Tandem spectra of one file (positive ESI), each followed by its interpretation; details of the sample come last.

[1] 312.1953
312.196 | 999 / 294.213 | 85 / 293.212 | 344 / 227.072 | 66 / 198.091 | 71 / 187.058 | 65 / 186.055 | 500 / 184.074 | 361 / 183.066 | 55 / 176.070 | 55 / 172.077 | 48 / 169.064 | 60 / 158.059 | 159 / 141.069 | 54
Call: Unknown. RT 5.4 min.

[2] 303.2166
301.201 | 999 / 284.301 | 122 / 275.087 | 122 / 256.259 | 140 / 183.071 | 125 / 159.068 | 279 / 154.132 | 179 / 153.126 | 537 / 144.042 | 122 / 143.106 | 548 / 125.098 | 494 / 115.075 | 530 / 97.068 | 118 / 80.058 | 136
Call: Likely formula C16H30O5 ([M+H]+, ion C16H31O5+). RT 5.5 min.

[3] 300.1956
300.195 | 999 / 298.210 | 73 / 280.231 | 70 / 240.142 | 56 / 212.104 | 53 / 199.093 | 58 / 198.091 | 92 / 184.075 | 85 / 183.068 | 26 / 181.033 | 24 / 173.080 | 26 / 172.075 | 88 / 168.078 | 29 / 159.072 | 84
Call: No confident match or formula. RT 5.5 min.

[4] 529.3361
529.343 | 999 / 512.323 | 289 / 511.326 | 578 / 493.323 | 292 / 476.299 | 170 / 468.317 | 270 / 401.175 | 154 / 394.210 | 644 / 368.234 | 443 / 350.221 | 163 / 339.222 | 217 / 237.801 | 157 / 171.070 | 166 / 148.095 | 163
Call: Precursor loses H2O to 511.326. RT 5.5 min.

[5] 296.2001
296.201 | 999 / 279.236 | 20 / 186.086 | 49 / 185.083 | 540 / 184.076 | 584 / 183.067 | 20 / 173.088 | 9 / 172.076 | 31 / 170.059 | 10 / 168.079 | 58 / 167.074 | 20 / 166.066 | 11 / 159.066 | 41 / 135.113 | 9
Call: Formula candidates: C20H26NO+ (score 0.76, explains 46%). Top candidate: [M+H]+ of C20H25NO. If C20H26NO+: assigned ions: 184.076 C12H10NO+, 172.076 C11H10NO+. RT 5.5 min.

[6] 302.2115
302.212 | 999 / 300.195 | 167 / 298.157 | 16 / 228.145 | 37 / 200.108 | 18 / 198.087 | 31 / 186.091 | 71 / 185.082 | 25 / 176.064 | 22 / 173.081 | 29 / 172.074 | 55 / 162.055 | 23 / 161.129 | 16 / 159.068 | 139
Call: The ion is C19H28NO2+. RT 5.6 min.

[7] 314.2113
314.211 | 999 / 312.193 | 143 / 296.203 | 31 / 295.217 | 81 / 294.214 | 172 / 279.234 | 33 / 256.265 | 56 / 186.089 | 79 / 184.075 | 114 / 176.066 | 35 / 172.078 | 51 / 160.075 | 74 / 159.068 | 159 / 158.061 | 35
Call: Not annotated. RT 5.6 min.

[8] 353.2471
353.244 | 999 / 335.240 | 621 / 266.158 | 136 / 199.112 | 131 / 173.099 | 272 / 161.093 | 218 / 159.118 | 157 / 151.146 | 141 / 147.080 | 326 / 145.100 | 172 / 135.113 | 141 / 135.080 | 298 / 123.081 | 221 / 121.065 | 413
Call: Fragments with one fitting formula: 145.100 C11H13+, 135.113 C5H15N2O2+, 123.081 C8H11O+, 121.065 C8H9O+. RT 5.6 min.

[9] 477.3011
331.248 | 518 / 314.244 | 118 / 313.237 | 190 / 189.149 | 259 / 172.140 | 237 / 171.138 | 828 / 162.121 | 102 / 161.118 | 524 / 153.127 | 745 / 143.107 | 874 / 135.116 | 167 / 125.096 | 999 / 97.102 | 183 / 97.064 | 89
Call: Fragments with one fitting formula: 171.138 C10H19O2+, 135.116 C10H15+, 125.096 C8H13O+. RT 5.7 min.

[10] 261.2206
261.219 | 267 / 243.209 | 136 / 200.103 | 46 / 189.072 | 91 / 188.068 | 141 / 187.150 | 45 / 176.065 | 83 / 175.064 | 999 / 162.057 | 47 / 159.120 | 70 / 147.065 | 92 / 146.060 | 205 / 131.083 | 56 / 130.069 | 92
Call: The ion is C18H29O+. Another ion of the same compound would help confirm this. RT 5.8 min.

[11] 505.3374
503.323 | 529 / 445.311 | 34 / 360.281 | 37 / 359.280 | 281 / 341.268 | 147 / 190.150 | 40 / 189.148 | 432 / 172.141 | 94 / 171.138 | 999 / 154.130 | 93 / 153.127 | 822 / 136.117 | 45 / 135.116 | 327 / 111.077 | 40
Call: Best ion formula, uncertain: C26H49O9+. This spectrum alone may not be enough to confirm it. (p = 0.55). RT 5.9 min.
Structure candidates for C26H48O9 [M+H]+, most likely first: Rha-C10-C10, CCCCCCCC(CC(=O)O)OC(=O)CC(CCCCCCC)OC1OC(C)C(O)C(O)C1O (0.30); other (0.70)
Peak assignments: 359.280 = C20H39O5+ (C6H10O4 lost); 341.268 = C20H37O4+ (C6H12O5 lost); 189.148 = C10H21O3+; 171.138 = C10H19O2+; 153.127 = C10H17O+; 135.116 = C10H15+

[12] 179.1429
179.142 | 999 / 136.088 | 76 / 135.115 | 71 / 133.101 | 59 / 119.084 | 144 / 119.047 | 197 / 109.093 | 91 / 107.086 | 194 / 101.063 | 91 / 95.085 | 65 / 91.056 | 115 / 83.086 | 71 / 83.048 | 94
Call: The ion is C12H19O+. Possibly formed in the source. RT 6.0 min.

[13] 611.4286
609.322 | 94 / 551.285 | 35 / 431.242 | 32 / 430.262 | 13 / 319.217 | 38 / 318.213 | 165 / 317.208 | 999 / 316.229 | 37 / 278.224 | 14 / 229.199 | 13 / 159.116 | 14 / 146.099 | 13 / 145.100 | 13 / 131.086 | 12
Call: Best ion formula, uncertain: C36H60NaO6+. (p = 0.72). RT 6.0 min.
Peak assignments: 317.208 = C18H30NaO3+

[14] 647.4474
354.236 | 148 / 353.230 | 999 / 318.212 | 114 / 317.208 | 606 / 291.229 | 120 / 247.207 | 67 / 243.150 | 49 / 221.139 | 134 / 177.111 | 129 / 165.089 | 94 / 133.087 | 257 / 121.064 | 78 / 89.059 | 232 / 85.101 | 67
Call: Best ion formula, uncertain: C36H64NaO8+. (p = 0.59). RT 6.1 min.
Peak assignments: 353.230 = C18H34NaO5+; 317.208 = C18H30NaO3+; 291.229 = C17H32NaO2+; 165.089 = C8H14NaO2+; 121.064 = C8H9O+; 85.101 = C6H13+

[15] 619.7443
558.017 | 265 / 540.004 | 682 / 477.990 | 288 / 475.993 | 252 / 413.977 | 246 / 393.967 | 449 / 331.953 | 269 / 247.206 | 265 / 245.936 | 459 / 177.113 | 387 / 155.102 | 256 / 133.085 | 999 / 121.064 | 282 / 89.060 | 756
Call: Fragments with one fitting formula: 133.085 C6H13O3+, 89.060 C4H9O2+. Possible markers: 133.085 (polyethylene glycol unit), 89.060 (polyethylene glycol unit). RT 6.1 min.

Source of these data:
Organism or sample type: Homo sapiens
Instrument: maXis
Study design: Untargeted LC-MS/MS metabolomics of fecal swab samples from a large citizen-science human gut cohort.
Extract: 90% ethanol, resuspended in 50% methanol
Material: feces
Title: AmericanGut3K dataset
